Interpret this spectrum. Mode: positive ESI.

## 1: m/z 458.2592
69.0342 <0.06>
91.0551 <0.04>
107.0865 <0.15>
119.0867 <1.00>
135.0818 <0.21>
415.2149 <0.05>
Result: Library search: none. Ranked ion formulas (unconfirmed): C23H40NO6S+, score 0.44; C19H40NO11+, score 0.12. Small ions: 107.0865 C8H11+. Eluted at 407 s.

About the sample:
Source: Mus musculus
Mass spectrometer: Q Exactive
Study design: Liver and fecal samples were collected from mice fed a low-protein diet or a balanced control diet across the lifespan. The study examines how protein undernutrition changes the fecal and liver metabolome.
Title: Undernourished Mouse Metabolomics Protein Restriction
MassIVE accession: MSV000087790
